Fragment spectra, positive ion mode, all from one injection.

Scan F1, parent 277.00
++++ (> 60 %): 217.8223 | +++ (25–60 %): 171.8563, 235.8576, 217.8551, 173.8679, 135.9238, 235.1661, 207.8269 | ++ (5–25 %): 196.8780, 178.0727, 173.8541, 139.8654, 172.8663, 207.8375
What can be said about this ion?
Likely inorganic or metal-containing ion. A better scan would help confirm this. (p = 0.78). RT 19.4 min.

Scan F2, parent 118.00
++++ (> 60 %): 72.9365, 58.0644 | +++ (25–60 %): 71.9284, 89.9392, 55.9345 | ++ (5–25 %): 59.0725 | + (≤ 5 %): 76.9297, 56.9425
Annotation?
Likely inorganic or metal-containing ion. (p = 0.80). RT 19.4 min.

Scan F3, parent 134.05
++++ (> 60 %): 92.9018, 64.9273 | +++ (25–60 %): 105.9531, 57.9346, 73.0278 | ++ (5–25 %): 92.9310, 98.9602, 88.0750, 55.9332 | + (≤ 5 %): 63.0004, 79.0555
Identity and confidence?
Likely inorganic or metal-containing ion. (p = 0.80). RT 19.4 min.

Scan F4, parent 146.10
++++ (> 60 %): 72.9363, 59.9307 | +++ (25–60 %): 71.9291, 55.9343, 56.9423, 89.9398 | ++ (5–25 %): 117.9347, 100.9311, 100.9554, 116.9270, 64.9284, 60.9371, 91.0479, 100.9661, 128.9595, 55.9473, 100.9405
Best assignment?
Likely inorganic or metal-containing ion. (p = 0.80). RT 19.4 min.

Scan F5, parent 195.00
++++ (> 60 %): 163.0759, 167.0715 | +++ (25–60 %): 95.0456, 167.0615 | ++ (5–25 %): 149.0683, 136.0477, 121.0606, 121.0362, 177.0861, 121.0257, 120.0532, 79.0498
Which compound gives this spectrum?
Likely inorganic or metal-containing ion. A better scan would help confirm this. (p = 0.78). RT 19.4 min.

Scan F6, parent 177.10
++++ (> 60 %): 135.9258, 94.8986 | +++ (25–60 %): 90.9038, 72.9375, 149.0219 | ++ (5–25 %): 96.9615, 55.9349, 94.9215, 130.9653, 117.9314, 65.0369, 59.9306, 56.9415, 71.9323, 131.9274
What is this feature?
Likely inorganic or metal-containing ion. (p = 0.80). RT 19.4 min.

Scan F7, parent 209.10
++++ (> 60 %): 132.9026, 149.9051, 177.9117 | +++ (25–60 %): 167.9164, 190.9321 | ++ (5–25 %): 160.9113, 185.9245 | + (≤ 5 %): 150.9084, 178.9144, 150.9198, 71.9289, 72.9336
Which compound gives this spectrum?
Likely inorganic or metal-containing ion. (p = 0.80). RT 19.4 min.

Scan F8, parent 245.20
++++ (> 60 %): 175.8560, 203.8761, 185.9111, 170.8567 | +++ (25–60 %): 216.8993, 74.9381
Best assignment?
Likely inorganic or metal-containing ion. A better scan would help confirm this. (p = 0.78). RT 19.4 min.

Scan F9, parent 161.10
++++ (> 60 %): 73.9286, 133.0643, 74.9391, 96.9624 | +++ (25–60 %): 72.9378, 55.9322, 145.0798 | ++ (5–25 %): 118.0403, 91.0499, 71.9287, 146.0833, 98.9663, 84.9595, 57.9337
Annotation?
Likely inorganic or metal-containing ion. A better scan would help confirm this. (p = 0.78). RT 19.4 min.

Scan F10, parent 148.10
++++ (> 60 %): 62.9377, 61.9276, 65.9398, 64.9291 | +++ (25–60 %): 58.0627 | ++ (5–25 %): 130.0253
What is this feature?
Likely inorganic or metal-containing ion. A better scan would help confirm this. (p = 0.78). RT 19.4 min.

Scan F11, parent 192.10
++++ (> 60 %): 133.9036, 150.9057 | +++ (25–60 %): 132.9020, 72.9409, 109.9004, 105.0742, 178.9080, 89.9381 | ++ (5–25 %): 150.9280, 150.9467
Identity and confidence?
Likely inorganic or metal-containing ion. A better scan would help confirm this. (p = 0.78). RT 19.4 min.

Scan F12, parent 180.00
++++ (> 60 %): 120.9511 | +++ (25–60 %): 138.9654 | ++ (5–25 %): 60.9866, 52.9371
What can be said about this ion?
Likely inorganic or metal-containing ion. (p = 0.80). RT 19.4 min.

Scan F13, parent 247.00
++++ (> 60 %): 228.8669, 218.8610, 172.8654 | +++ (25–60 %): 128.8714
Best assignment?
Likely inorganic or metal-containing ion. A better scan would help confirm this. (p = 0.78). RT 19.4 min.

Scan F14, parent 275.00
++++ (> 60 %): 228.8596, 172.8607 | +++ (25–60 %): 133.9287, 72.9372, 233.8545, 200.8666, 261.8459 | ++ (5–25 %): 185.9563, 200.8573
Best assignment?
Likely inorganic or metal-containing ion. (p = 0.80). RT 19.4 min.

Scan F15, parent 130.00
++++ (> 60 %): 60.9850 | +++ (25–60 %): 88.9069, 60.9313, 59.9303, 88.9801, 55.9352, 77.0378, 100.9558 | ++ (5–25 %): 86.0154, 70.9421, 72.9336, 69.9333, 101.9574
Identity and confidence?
Likely inorganic or metal-containing ion. (p = 0.80). RT 19.4 min.

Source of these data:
Sample origin: Mus musculus
Mass spectrometer: ABI Sciex 5600 TripleTOF
Preparation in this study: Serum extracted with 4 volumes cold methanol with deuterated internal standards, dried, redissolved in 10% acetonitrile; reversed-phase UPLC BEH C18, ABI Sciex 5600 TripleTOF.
Treatment: none (chow diet)
Material: serum
Genotype: Ahr knockout (Ahr-/-)
Run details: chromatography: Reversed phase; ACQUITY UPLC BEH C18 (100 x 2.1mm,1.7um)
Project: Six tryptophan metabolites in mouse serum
